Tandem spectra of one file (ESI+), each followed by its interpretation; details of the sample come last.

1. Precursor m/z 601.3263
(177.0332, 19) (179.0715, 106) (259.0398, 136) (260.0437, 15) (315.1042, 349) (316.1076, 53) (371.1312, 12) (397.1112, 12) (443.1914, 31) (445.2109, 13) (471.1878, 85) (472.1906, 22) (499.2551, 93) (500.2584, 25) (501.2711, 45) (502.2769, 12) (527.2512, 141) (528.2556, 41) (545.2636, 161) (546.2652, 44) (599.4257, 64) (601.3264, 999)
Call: Losses from the precursor: C4H8 to 545.2636. Tentative formulas, best first: C30H49O12+ 0.08. RT 8.2 min.

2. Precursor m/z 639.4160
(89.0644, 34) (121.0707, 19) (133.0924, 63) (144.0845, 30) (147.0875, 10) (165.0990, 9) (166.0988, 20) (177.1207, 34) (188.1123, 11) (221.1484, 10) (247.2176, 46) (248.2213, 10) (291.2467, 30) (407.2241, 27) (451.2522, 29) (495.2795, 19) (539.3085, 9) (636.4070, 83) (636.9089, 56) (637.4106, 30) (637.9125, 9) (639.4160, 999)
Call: Tentative composition C33H60NaO10+. This ion alone may not settle the call. RT 6.9 min.

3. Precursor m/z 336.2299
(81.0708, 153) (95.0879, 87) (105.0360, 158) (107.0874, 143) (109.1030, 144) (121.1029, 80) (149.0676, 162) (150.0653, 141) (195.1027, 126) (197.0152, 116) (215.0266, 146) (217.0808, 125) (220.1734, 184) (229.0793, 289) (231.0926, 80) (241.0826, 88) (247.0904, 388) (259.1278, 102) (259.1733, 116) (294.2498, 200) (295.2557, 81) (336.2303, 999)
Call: Fragments with one fitting formula: 121.1029 C9H13+, 109.1030 C8H13+, 107.0874 C8H11+, 81.0708 C6H9+. RT 5.8 min.

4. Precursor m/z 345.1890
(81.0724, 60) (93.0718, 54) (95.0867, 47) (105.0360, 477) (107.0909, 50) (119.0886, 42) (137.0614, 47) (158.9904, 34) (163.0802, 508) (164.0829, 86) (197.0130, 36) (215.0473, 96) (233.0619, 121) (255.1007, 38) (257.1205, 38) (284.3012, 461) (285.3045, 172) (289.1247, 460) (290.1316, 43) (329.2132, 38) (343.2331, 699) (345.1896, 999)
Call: Losses from the precursor: C4H8 to 289.1247. Fragments with one fitting formula: 95.0867 C7H11+, 93.0718 C7H9+. RT 6.4 min.

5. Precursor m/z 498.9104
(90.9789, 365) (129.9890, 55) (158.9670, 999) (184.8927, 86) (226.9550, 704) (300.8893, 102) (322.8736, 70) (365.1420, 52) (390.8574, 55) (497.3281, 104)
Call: Reads as inorganic or metal-containing ion. RT 9.7 min.

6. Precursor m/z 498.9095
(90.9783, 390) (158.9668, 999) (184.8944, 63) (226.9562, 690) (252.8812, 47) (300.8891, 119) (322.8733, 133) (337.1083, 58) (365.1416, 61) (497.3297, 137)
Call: Reads as inorganic or metal-containing ion. RT 9.6 min.

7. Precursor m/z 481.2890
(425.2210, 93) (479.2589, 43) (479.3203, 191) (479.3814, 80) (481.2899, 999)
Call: Tentative composition C32H37N2O2+. A better scan would help confirm this. RT 8.2 min.

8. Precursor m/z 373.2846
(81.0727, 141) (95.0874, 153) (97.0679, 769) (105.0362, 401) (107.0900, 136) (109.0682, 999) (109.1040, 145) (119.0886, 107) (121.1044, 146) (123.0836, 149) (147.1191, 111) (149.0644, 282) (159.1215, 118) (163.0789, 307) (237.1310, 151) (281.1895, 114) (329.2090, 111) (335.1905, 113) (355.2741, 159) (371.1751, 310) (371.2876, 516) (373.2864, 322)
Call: Tentative composition C23H37N2O2+. Much of the strong signal is not assigned to this ion. RT 6.6 min.

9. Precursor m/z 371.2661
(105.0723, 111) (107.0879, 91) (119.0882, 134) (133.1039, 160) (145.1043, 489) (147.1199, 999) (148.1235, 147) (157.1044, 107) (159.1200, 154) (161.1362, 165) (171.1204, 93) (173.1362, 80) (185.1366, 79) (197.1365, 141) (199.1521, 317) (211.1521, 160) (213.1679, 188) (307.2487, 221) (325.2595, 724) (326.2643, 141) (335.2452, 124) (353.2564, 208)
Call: Losses from the precursor: H2O to 353.2564, 2 H2O to 335.2452, CH2O2 to 325.2595, CH2O2 + H2O to 307.2487. RT 5.7 min.

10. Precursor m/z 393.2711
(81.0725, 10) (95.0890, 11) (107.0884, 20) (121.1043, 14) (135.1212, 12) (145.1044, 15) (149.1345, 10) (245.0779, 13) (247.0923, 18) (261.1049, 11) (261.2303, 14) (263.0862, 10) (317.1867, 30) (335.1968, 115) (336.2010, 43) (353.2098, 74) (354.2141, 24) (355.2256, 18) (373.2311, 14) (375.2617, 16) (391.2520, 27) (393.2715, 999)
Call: Losses from the precursor: H2O to 375.2617, C5H8O4 to 261.2303. RT 6.1 min.

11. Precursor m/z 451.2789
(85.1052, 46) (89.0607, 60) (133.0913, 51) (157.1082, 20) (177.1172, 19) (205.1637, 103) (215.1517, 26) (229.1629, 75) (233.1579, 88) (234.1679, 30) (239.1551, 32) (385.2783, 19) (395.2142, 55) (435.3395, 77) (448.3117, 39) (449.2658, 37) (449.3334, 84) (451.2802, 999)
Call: Losses from the precursor: C4H8 to 395.2142. Fragments with one fitting formula: 89.0607 C4H9O2+. Possible markers: 89.0607 (polyethylene glycol unit). RT 7.8 min.

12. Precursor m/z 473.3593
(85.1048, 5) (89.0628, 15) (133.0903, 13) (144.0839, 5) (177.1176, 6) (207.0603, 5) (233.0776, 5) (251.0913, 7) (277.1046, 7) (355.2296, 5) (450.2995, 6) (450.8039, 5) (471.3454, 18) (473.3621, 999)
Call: Tentative composition C30H49O4+. A better scan would help confirm this. RT 7.4 min.

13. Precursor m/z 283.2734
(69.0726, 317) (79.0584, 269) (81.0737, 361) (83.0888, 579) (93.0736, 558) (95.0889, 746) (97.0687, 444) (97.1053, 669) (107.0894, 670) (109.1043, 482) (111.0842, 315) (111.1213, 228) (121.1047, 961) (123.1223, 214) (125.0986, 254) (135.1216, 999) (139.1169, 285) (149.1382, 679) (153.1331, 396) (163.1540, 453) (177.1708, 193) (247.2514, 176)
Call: Losses from the precursor: 2 H2O to 247.2514. RT 7.1 min.

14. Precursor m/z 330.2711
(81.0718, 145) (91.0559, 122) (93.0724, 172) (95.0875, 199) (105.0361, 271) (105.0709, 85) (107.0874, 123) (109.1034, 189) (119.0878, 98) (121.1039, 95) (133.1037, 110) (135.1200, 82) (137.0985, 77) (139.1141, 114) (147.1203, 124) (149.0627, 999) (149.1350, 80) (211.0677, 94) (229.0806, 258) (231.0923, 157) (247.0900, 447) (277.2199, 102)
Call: Fragments with one fitting formula: 107.0874 C8H11+. RT 5.8 min.

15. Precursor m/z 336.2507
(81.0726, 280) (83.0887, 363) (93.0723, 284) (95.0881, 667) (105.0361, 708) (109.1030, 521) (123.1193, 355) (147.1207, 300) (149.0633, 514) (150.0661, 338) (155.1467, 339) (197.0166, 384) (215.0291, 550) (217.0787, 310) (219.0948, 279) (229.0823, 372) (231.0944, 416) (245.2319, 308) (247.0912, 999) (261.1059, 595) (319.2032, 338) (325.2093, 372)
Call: Tentative composition C20H34NO3+. A better scan would help confirm this. Much of the strong signal is not assigned to this ion. RT 6.2 min.

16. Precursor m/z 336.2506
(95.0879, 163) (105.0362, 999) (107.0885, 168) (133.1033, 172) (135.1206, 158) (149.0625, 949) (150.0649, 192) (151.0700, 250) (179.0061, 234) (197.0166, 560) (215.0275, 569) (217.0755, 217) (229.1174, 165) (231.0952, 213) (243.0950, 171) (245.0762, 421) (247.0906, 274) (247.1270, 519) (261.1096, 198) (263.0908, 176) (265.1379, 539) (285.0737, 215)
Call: Tentative composition C20H34NO3+. A better scan would help confirm this. Much of the strong signal is not assigned to this ion. RT 6.1 min.

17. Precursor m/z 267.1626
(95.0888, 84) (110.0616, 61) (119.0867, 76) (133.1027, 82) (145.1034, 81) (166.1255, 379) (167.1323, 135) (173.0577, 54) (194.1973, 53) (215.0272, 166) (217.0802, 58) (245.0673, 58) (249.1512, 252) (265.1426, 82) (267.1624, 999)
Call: The ion is C15H23O4+. A better scan would help confirm this. RT 5.9 min.

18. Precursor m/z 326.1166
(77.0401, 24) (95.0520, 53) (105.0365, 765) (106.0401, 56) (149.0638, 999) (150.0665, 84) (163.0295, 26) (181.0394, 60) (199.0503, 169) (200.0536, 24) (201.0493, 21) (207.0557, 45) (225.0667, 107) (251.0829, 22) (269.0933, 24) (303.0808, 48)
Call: Tentative formulas, best first: C14H20N3O4S+ 0.23. RT 6.0 min.

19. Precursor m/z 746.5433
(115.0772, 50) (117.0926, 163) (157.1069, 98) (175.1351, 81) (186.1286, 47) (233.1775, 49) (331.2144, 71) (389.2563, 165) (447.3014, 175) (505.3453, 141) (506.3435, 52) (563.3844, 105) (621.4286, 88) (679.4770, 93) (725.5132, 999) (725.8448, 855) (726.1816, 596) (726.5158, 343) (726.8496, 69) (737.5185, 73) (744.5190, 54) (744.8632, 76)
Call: Fragments with one fitting formula: 117.0926 C6H13O2+, 115.0772 C6H11O2+. RT 9.4 min.

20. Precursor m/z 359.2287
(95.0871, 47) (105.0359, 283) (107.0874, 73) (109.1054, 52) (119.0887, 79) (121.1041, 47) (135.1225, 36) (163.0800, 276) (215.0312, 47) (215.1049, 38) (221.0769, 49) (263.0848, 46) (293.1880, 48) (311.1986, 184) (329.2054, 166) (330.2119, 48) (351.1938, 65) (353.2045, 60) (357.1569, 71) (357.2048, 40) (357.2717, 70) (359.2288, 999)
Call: Fragments with one fitting formula: 107.0874 C8H11+, 95.0871 C7H11+. RT 6.4 min.

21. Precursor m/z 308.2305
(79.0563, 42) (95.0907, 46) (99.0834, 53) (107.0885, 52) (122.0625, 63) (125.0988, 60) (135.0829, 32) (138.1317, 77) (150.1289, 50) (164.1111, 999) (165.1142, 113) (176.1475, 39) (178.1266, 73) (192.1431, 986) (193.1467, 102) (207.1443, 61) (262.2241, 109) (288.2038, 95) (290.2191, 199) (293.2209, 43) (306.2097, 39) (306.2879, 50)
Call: Losses from the precursor: H2O to 290.2191, CH2O2 to 262.2241. RT 6.3 min.

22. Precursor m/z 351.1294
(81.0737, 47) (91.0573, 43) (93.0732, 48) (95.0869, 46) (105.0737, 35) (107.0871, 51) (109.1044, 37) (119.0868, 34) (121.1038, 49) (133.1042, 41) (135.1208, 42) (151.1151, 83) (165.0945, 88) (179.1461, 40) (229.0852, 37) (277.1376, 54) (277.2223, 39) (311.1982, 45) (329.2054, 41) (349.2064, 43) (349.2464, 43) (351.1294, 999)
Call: Fragments with one fitting formula: 107.0871 C8H11+, 95.0869 C7H11+. RT 6.3 min.

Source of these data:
Organism: Homo sapiens
MS platform: impact
Material: Stool
Method: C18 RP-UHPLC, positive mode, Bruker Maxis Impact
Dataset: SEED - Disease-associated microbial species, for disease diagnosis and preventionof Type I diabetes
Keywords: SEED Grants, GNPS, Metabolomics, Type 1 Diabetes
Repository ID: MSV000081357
